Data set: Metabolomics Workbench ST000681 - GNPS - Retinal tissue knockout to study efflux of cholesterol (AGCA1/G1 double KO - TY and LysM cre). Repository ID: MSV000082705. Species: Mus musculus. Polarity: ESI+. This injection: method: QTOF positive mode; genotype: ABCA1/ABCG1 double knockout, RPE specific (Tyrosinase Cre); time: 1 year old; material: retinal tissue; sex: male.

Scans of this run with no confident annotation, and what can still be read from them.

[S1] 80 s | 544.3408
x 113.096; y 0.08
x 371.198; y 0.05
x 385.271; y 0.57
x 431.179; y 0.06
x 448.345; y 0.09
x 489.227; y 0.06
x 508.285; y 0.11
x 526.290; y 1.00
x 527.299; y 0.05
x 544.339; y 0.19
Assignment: Ion formula probably C28H51NO7P+. Some main peaks are unassigned, so the spectrum may be mixed.

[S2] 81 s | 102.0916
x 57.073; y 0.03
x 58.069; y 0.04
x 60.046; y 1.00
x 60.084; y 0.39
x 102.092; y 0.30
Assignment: Ion formula probably C5H12NO+. Some main peaks are unassigned, so the spectrum may be mixed.

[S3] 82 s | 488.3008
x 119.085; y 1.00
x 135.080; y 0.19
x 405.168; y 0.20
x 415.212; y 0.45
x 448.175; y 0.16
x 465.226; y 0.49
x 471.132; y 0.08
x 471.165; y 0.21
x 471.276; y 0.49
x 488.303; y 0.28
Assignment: Precursor loses NH3 to 471.276. By mass alone: 119.085 C9H11+.

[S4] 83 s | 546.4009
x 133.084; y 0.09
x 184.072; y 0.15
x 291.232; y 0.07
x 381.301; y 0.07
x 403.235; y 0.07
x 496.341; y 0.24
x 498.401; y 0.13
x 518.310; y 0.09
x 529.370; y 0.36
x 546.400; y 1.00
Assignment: No annotation.

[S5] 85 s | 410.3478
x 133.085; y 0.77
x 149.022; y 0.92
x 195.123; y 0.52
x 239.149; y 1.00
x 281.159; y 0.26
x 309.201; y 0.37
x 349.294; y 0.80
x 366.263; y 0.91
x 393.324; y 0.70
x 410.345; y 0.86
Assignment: Ion C21H48NO6+, likely [M+NH4]+ of C21H44O6; structure open.

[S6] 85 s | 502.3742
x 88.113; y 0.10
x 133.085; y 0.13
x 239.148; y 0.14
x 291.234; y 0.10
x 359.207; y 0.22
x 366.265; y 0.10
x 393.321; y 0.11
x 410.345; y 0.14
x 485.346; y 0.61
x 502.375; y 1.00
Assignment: Ion C27H52NO7+, likely [M+NH4]+ of C27H48O7; structure open. A better scan would help confirm this. Estimated probability 0.74.
Ranked candidates for C27H48O7 [M+NH4]+: CCCCCCC(C)(C)c1ccc(OCCOCCOCCOCCOCCOCCO)cc1 (0.09) | CCCCCCCCCc1ccc(OCCOCCOCCOCCOCCOCCO)cc1 (0.09) | not listed (0.82)
Peaks: 239.148: C10H23O6+ | 359.207: C18H31O7+ | 393.321: C21H45O6+ | 485.346: C27H49O7+ loss of NH3 | 502.375: C27H52NO7+ precursor

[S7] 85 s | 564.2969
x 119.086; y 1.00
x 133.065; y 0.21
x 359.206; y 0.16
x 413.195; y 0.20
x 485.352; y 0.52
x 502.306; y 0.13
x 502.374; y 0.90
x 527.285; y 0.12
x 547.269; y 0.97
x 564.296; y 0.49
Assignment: Ion formula probably C34H38N5O3+. Estimated probability 0.59.
Peaks: 119.086: C9H11+ | 133.065: C9H9O+ | 359.206: C19H27N4O3+ | 413.195: C25H25N4O2+ | 547.269: C34H35N4O3+ loss of NH3 | 564.296: C34H38N5O3+ precursor

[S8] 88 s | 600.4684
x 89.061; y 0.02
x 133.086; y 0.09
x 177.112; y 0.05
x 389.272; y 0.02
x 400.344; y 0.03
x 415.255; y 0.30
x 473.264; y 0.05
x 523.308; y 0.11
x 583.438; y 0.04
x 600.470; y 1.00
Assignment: [M+NH4]+ of C30H62O10; probably Polidocanol, CCCCCCCCCCCCOCCOCCOCCOCCOCCOCCOCCOCCOCCO or a near isomer. Class: Organooxygen compounds. Estimated probability 0.82.
Ranked candidates for C30H62O10 [M+NH4]+: Polidocanol, CCCCCCCCCCCCOCCOCCOCCOCCOCCOCCOCCOCCOCCO (0.82) | not listed (0.18)
Peaks: 89.061: C4H9O2+ | 133.086: C6H13O3+ | 177.112: C8H17O4+ | 415.255: C18H39O10+ | 583.438: C30H63O10+ loss of NH3 | 600.470: C30H66NO10+ precursor
